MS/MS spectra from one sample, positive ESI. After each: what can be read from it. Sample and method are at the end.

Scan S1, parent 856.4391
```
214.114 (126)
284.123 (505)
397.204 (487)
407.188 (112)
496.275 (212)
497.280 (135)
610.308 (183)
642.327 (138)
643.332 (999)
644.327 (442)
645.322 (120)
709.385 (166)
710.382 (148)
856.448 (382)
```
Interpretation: C37H62N9O14+; most likely C37H61N9O14 as [M+H]+. No structure assigned. Class: Carboxylic acids and derivatives. (p = 0.79). Retention 3.2 min.
Possible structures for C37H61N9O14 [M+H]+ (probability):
CCC(C)C(NC(=O)C(CCC(=O)O)NC(=O)CNC(=O)C1CCCN1C(=O)C(NC(=O)C(N)CC(N)=O)C(C)C)C(=O)NC(C(=O)NC(CCC(=O)O)C(=O)O)C(C)C (in silico) 0.07
CC(C)CC(NC(=O)C(CCC(=O)O)NC(=O)CNC(=O)C1CCCN1C(=O)C(NC(=O)C(N)CC(N)=O)C(C)C)C(=O)NC(C(=O)NC(CCC(=O)O)C(=O)O)C(C)C (in silico) 0.04
other 0.89

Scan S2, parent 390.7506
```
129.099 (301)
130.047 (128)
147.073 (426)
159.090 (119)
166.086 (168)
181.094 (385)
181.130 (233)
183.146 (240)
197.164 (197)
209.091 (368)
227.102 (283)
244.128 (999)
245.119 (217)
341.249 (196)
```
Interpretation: Fragments with one fitting formula: 147.073 C5H11N2O3+. Retention 3.2 min.

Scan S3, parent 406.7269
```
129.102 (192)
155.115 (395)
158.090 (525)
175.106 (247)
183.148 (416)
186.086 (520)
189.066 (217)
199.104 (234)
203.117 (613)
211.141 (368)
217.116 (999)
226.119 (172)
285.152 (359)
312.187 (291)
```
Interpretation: No confident match or formula. Retention 3.2 min.

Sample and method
Organism: Mus musculus
Acquired on: maXis
Preparation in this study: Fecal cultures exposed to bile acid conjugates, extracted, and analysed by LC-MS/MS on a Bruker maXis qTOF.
This injection: treatment: Tyr-conjugated bile acid; method: LC-MS maXis; dose: 50 uM; material: fecal culture
Dataset: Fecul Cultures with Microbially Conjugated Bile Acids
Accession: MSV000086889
